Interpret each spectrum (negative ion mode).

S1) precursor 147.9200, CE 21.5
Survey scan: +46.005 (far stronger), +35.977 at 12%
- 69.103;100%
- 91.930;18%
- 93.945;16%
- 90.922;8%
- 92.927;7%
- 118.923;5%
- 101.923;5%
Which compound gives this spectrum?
Reads as inorganic or metal-containing ion. A better scan would help confirm this. (p = 0.78). It comes off at 2.4 min.

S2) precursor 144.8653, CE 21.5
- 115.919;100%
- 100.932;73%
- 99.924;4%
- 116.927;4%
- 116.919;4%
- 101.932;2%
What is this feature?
Reads as inorganic or metal-containing ion. (p = 0.80) The spectrum may be mixed. It comes off at 2.4 min.

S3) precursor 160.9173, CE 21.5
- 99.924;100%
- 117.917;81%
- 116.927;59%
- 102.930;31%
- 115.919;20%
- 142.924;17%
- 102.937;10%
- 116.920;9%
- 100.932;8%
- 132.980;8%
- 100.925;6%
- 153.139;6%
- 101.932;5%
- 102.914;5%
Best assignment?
Reads as inorganic or metal-containing ion. (p = 0.80) The spectrum may be mixed. It comes off at 2.4 min.

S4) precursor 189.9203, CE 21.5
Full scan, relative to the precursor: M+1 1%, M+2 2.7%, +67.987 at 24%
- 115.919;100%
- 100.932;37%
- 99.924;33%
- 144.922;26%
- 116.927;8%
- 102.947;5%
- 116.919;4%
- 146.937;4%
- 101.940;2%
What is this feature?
Reads as inorganic or metal-containing ion. (p = 0.80). It comes off at 2.5 min.

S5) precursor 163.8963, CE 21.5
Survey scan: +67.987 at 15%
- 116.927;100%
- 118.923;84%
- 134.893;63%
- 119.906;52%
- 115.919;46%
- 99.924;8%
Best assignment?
Reads as inorganic or metal-containing ion. (p = 0.80). It comes off at 2.5 min.

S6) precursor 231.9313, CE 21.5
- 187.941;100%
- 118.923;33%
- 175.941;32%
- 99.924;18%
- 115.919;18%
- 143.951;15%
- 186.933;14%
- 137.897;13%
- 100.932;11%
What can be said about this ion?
Reads as inorganic or metal-containing ion. (p = 0.80). It comes off at 2.5 min.

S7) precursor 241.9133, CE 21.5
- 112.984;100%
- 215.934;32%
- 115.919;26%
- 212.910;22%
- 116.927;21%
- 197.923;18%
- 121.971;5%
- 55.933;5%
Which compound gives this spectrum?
Reads as inorganic or metal-containing ion. (p = 0.80). It comes off at 2.5 min.

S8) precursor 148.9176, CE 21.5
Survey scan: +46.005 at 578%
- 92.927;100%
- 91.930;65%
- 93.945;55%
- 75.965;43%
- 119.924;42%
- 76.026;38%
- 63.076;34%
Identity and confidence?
Reads as inorganic or metal-containing ion. (p = 0.65). It comes off at 2.5 min.

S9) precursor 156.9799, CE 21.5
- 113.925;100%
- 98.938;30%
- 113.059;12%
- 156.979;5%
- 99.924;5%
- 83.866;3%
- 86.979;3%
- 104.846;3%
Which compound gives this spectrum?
Reads as inorganic or metal-containing ion. (p = 0.80). It comes off at 2.5 min.

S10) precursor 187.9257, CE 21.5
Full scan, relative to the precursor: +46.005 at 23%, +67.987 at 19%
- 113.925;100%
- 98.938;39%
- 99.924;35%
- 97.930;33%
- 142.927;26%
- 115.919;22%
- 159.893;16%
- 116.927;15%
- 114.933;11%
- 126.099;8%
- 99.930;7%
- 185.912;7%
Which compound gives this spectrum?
Reads as inorganic or metal-containing ion. (p = 0.80). It comes off at 2.5 min.

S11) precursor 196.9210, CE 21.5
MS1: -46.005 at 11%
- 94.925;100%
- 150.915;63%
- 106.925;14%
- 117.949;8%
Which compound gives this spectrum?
Reads as inorganic or metal-containing ion. A better scan would help confirm this. (p = 0.78). It comes off at 2.5 min.

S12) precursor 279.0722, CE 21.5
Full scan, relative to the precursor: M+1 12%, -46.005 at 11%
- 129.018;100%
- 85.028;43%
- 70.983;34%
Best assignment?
Composition C10H15O9-; not identified further. A better scan would help confirm this. It comes off at 2.5 min.

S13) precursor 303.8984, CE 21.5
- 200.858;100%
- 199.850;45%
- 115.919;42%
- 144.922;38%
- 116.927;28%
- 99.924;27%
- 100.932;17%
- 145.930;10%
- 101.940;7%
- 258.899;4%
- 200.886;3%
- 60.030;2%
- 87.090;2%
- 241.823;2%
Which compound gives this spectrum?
Reads as inorganic or metal-containing ion. (p = 0.80). It comes off at 2.5 min.

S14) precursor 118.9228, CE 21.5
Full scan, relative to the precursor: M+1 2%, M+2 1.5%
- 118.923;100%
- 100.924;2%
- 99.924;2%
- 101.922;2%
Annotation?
Reads as inorganic or metal-containing ion. (p = 0.80). It comes off at 2.5 min.

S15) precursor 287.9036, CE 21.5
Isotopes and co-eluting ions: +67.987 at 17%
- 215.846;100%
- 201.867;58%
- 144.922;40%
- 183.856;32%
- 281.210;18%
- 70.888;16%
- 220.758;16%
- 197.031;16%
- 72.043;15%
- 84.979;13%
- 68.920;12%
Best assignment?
Reads as inorganic or metal-containing ion. (p = 0.80). It comes off at 2.5 min.

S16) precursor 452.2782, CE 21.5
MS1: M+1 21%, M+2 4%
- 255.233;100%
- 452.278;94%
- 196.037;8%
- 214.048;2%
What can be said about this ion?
Probably LPE 16:0, C21H44NO7P, as [M-H]-. (p = 0.78). It comes off at 2.5 min.
Assigned peaks: 452.278 C21H43NO7P- (precursor); 255.233 C16H31O2-; 196.037 C5H11NO5P-

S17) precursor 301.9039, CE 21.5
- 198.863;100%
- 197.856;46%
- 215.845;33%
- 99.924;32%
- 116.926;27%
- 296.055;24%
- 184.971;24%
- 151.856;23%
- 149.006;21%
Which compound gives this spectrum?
Reads as inorganic or metal-containing ion. (p = 0.80). It comes off at 2.5 min.

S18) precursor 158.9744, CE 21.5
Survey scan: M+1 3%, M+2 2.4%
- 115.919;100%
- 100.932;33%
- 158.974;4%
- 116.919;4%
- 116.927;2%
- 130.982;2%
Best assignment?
Reads as inorganic or metal-containing ion. (p = 0.80). It comes off at 2.5 min.

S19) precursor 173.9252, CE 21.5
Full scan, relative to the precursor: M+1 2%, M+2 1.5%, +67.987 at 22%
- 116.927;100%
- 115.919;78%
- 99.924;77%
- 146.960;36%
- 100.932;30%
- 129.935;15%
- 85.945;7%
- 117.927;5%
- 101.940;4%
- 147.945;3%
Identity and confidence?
Reads as inorganic or metal-containing ion. (p = 0.80). It comes off at 2.5 min.

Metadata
Species: Solanum lycopersicum
Mass spectrometer: Thermo Q Exactive Plus Orbitrap
Treatment: control (no waterlogging)
Strain: Moneymaker
Material: roots
Method: C30 reversed phase, negative mode
Extract: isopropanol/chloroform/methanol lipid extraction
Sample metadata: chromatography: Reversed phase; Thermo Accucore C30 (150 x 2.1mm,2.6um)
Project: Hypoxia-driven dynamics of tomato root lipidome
